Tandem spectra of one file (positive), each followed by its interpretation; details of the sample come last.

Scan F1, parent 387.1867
large, over 25% | 272.1247 [C11H18N3O5+], 387.1886 [C16H27N4O7+ precursor]
medium, 5 to 25% | 70.0659 [C4H8N+], 116.0712 [C5H10NO2+], 254.1141 [C11H16N3O4+], 342.1666 [C15H24N3O6+ (loss of CH3NO)], 369.1777 [C16H25N4O6+ (loss of H2O)]
small, up to 5% | 194.0931 [C9H12N3O2+], 324.1565 [C15H22N3O5+ (loss of CH5NO2)]
Annotation: C16H27N4O7+; most likely C16H26N4O7 as [M+H]+. No structure assigned. Class: Carboxylic acids and derivatives. Confidence 0.88. RT = 171 s

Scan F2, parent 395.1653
large, over 25% | 72.0816 [C4H10N+], 110.0718, 156.0772, 311.1245 [C14H19N2O6+ (loss of CH8O4)]
medium, 5 to 25% | 150.0917 [C9H12NO+], 212.0561 [C9H10NO5+], 216.1235 [C10H18NO4+], 233.1138 [C9H17N2O5+], 234.1342 [C10H20NO5+], 245.1156, 263.1324, 267.1103, 341.1350 [C15H21N2O7+ (loss of 3 H2O)], 359.1461 [C15H23N2O8+ (loss of 2 H2O)], 377.1619, 395.1600
small, up to 5% | 84.0450 [C4H6NO+], 180.1022 [C10H14NO2+], 182.1183 [C10H16NO2+], 198.1130 [C10H16NO3+], 262.1287 [C11H20NO6+], 378.1389
Annotation: C15H27N2O10+; most likely C15H26N2O10 as [M+H]+. No structure assigned. Confidence 0.90. RT = 166 s.
Candidates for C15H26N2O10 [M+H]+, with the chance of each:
- CC(C)C(NCC1(O)OCC(O)C(O)C1O)C(=O)NC(CC(=O)O)C(=O)O: 0.15
- none of these: 0.85

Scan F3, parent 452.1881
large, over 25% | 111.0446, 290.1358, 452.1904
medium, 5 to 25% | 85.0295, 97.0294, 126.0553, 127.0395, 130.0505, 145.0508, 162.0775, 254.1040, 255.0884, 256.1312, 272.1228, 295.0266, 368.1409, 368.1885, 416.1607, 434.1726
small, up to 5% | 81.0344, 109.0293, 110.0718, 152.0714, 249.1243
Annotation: Losses from the precursor: C6H10O5 to 290.1358. Low-mass fragments fit 130.0505 C5H8NO3+, 127.0395 C6H7O3+, 126.0553 C6H8NO2+, 111.0446 C6H7O2+, 97.0294 C5H5O2+. RT = 169 s

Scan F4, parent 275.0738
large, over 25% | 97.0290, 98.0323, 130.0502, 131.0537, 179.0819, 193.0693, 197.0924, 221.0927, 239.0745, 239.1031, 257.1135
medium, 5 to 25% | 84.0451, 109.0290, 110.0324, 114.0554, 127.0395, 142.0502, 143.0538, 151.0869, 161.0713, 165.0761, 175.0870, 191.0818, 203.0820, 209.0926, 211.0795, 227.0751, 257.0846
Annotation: Low-mass fragments fit 151.0869 C8H11N2O+, 142.0502 C6H8NO3+, 130.0502 C5H8NO3+, 114.0554 C5H8NO2+, 109.0290 C6H5O2+, 97.0290 C5H5O2+, 84.0451 C4H6NO+. RT = 167 s

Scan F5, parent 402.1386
large, over 25% | 84.0453 [C4H6NO+], 85.0291 [C4H5O2+], 97.0293 [C5H5O2+], 109.0290 [C6H5O2+], 127.0393 [C6H7O3+], 130.0502 [C5H8NO3+], 145.0499 [C6H9O4+], 155.0109, 187.0597, 205.0718 [C8H13O6+], 336.1548, 384.1299 [C17H22NO9+ (loss of H2O)]
medium, 5 to 25% | 70.0657 [C4H8N+], 73.0290 [C3H5O2+], 81.0339 [C5H5O+], 126.0555 [C6H8NO2+], 128.0707 [C6H10NO2+], 129.0659, 147.0760, 156.0140, 192.0652, 211.1075, 238.0712 [C11H12NO5+], 239.1025, 241.0814, 269.1494, 270.1065, 366.1211 [C17H20NO8+ (loss of 2 H2O)]
Annotation: Best ion formula, uncertain: C17H24NO10+. Confidence 0.54. RT = 171 s

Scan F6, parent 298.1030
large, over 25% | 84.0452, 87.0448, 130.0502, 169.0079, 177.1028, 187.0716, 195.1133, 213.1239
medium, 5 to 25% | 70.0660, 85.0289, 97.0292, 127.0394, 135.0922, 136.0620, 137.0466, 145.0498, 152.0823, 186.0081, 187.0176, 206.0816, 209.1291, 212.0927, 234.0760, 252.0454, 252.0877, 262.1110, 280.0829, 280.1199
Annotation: Low-mass fragments fit 152.0823 C7H10N3O+, 137.0466 C5H5N4O+, 136.0620 C5H6N5+, 135.0922 C8H11N2+, 130.0502 C5H8NO3+, 127.0394 C6H7O3+, 97.0292 C5H5O2+, 87.0448 C4H7O2+, 85.0289 C4H5O2+, 84.0452 C4H6NO+, 70.0660 C4H8N+. Possible markers: 136.0620 (protonated adenine), 84.0452 (glutamate or glutamine fragment). RT = 172 s

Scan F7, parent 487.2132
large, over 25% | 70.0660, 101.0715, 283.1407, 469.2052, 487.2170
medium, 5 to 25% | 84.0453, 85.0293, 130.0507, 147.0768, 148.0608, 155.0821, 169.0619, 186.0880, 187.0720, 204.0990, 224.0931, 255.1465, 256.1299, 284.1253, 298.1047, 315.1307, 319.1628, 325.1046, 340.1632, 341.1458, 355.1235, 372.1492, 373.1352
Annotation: Losses from the precursor: H2O to 469.2052. Low-mass fragments fit 169.0619 C7H9N2O3+, 155.0821 C7H11N2O2+, 147.0768 C5H11N2O3+, 130.0507 C5H8NO3+, 101.0715 C4H9N2O+, 85.0293 C4H5O2+, 84.0453 C4H6NO+, 70.0660 C4H8N+. Possible markers: 70.0660 (proline immonium). RT = 170 s

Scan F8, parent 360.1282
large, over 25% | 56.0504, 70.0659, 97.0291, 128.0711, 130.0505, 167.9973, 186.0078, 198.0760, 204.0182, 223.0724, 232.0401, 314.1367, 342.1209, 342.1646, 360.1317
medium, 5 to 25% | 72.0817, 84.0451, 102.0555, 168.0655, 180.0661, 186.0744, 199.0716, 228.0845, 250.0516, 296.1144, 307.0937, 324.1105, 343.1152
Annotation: Losses from the precursor: CH2O2 + H2O to 296.1144, C6H10O5 to 198.0760, C6H12O6 to 180.0661. Low-mass fragments fit 130.0505 C5H8NO3+, 128.0711 C6H10NO2+, 102.0555 C4H8NO2+, 97.0291 C5H5O2+, 84.0451 C4H6NO+, 72.0817 C4H10N+, 70.0659 C4H8N+. Possible markers: 84.0451 (glutamate or glutamine fragment), 70.0659 (proline immonium). RT = 169 s

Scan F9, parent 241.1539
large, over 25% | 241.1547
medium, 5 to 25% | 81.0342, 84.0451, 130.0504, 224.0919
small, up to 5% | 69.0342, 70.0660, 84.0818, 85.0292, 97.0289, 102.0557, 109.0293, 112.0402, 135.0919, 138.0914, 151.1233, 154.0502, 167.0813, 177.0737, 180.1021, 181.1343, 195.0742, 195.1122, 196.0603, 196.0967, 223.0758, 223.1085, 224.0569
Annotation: Losses from the precursor: C2H7N to 196.0967, C2H6O to 195.1122, C2H4O2 to 181.1343. Low-mass fragments fit 154.0502 C7H8NO3+, 151.1233 C9H15N2+, 135.0919 C8H11N2+, 130.0504 C5H8NO3+, 112.0402 C5H6NO2+, 109.0293 C6H5O2+, 102.0557 C4H8NO2+, 97.0289 C5H5O2+, 85.0292 C4H5O2+, 84.0451 C4H6NO+, 81.0342 C5H5O+, 70.0660 C4H8N+, 69.0342 C4H5O+. Possible markers: 84.0451 (glutamate or glutamine fragment), 70.0660 (proline immonium). RT = 174 s

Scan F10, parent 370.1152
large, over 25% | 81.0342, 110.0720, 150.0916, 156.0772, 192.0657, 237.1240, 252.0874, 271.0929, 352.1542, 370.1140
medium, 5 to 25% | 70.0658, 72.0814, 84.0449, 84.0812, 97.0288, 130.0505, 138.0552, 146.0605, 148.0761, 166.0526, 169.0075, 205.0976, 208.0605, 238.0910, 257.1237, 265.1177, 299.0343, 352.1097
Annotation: Low-mass fragments fit 156.0772 C6H10N3O2+, 150.0916 C9H12NO+, 138.0552 C7H8NO2+, 130.0505 C5H8NO3+, 110.0720 C5H8N3+, 97.0288 C5H5O2+, 84.0812 C5H10N+, 84.0449 C4H6NO+, 81.0342 C5H5O+, 72.0814 C4H10N+, 70.0658 C4H8N+. Possible markers: 110.0720 (histidine immonium), 84.0812 (lysine or pipecolate immonium). RT = 168 s

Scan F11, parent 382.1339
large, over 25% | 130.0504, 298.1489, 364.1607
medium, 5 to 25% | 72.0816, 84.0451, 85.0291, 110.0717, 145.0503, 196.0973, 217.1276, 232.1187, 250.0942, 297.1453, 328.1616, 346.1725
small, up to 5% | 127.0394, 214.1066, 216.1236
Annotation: Losses from the precursor: C5H8O4 to 250.0942. Low-mass fragments fit 145.0503 C6H9O4+, 130.0504 C5H8NO3+, 110.0717 C5H8N3+, 85.0291 C4H5O2+, 84.0451 C4H6NO+, 72.0816 C4H10N+. RT = 168 s

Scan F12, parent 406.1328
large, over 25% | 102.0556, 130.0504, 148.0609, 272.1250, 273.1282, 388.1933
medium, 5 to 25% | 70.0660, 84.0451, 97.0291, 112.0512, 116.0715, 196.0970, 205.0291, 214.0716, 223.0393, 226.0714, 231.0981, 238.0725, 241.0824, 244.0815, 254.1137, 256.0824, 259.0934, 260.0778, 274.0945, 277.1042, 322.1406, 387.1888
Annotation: Losses from the precursor: C6H12O6 to 226.0714. Low-mass fragments fit 130.0504 C5H8NO3+, 116.0715 C5H10NO2+, 112.0512 C4H6N3O+, 102.0556 C4H8NO2+, 97.0291 C5H5O2+, 84.0451 C4H6NO+, 70.0660 C4H8N+. Possible markers: 84.0451 (glutamate or glutamine fragment). RT = 168 s

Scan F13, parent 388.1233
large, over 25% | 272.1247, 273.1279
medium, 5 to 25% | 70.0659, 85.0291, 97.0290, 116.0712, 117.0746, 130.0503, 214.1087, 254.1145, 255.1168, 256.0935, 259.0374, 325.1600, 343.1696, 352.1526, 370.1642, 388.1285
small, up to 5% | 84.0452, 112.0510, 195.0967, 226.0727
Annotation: Low-mass fragments fit 130.0503 C5H8NO3+, 116.0712 C5H10NO2+, 97.0290 C5H5O2+, 85.0291 C4H5O2+, 70.0659 C4H8N+. Possible markers: 70.0659 (proline immonium). RT = 170 s

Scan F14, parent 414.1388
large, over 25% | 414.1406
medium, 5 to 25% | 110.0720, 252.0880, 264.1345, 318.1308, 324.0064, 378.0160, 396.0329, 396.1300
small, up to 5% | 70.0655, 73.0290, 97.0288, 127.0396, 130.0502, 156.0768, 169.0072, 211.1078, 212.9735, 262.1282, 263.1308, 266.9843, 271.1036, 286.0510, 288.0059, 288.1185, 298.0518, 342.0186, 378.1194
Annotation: Losses from the precursor: H2O to 396.1300, 2 H2O to 378.1194, C6H10O5 to 252.0880. Low-mass fragments fit 130.0502 C5H8NO3+, 127.0396 C6H7O3+, 110.0720 C5H8N3+, 97.0288 C5H5O2+, 73.0290 C3H5O2+, 70.0655 C4H8N+. Possible markers: 110.0720 (histidine immonium), 70.0655 (proline immonium). RT = 174 s

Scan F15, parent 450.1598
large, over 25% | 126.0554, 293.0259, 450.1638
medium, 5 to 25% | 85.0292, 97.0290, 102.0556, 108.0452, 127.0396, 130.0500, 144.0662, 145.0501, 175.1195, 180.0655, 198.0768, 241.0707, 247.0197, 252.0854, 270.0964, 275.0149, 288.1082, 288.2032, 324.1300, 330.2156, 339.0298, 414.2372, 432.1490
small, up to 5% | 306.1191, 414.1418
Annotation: Losses from the precursor: C6H10O5 to 288.1082, C12H20O10 to 126.0554. Low-mass fragments fit 145.0501 C6H9O4+, 144.0662 C6H10NO3+, 130.0500 C5H8NO3+, 127.0396 C6H7O3+, 126.0554 C6H8NO2+, 108.0452 C6H6NO+, 102.0556 C4H8NO2+, 97.0290 C5H5O2+, 85.0292 C4H5O2+. RT = 172 s

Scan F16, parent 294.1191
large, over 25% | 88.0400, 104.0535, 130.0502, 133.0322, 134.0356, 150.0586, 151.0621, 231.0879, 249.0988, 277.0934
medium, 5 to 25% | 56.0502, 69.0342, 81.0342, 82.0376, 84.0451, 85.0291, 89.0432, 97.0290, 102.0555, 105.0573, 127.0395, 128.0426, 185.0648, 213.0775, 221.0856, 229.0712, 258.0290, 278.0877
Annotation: Losses from the precursor: NH3 to 277.0934, CH3NO to 249.0988. Formula candidates: C12H24NO3S2+ (80% of fragment height). Top candidate: [M+H]+ of C12H23NO3S2. Assuming C12H24NO3S2+: fragment formulas: 277.0934 C12H21O3S2+, 249.0988 C11H21O2S2+, 231.0879 C11H19OS2+, 213.0775 C11H17S2+, 185.0648 C9H13O2S+, 151.0621 C6H15S2+, 150.0586 C5H12NO2S+, 133.0322 C5H9O2S+, 130.0502 C5H8NO3+, 127.0395 C6H7O3+, 104.0535 C4H10NS+, 102.0555 C4H8NO2+, 97.0290 C5H5O2+, 88.0400 C3H6NO2+, 85.0291 C4H5O2+, 84.0451 C4H6NO+, 81.0342 C5H5O+, 69.0342 C4H5O+, 56.0502 C3H6N+. RT = 167 s

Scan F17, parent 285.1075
large, over 25% | 136.0397 [C7H6NO2+], 239.0121, 285.1097 [C12H17N2O6+ precursor]
medium, 5 to 25% | 70.0660 [C4H8N+], 81.0344 [C5H5O+], 84.0451 [C4H6NO+], 87.0448 [C4H7O2+], 97.0290 [C5H5O2+], 110.0720, 128.0710 [C6H10NO2+], 130.0503 [C5H8NO3+], 155.9749, 157.0084, 175.0183, 182.0822 [C9H12NO3+], 197.9860, 207.0773 [C10H11N2O3+ (loss of C2H6O3)], 215.9958, 221.0015, 239.1039 [C11H15N2O4+ (loss of CH2O2)], 240.1353, 243.9906, 249.0866, 267.0657, 267.0990 [C12H15N2O5+ (loss of H2O)], 267.1365, 268.0826 [C12H14NO6+ (loss of NH3)]
small, up to 5% | 267.0072
Annotation: Best ion formula, uncertain: C12H17N2O6+. Confidence 0.86. RT = 173 s

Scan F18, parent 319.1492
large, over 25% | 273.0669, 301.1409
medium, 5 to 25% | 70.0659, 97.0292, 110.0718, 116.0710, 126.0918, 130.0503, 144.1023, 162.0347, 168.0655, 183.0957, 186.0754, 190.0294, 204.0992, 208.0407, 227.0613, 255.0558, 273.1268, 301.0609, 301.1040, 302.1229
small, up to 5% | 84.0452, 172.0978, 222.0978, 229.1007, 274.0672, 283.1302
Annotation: Losses from the precursor: H2O to 301.1409. Low-mass fragments fit 144.1023 C7H14NO2+, 130.0503 C5H8NO3+, 126.0918 C7H12NO+, 116.0710 C5H10NO2+, 110.0718 C5H8N3+, 97.0292 C5H5O2+, 70.0659 C4H8N+. Possible markers: 70.0659 (proline immonium). RT = 168 s

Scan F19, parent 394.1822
large, over 25% | 216.1237 [C10H18NO4+], 244.1185 [C11H18NO5+], 262.1290 [C11H20NO6+]
medium, 5 to 25% | 57.0343 [C3H5O+], 72.0816 [C4H10N+], 73.0292 [C3H5O2+], 97.0291 [C5H5O2+], 115.0395 [C5H7O3+], 118.0867 [C5H12NO2+], 130.0503 [C5H8NO3+], 130.0867 [C6H12NO2+], 196.0973 [C10H14NO3+], 198.1129 [C10H16NO3+], 234.1340 [C10H20NO5+], 348.1671, 358.1525, 376.1635
small, up to 5% | 146.0815 [C6H12NO3+], 211.0720 [C9H11N2O4+], 310.1414 [C14H20N3O5+ (loss of CH8O4)], 311.1245 [C14H19N2O6+ (loss of CH9NO3)], 322.1397
Annotation: C15H28N3O9+; most likely C15H27N3O9 as [M+H]+. No structure assigned. Confidence 0.81. RT = 173 s

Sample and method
Source given for the study: cereal vinegar sediment (food)
MS platform: Q Exactive HF-X
Sample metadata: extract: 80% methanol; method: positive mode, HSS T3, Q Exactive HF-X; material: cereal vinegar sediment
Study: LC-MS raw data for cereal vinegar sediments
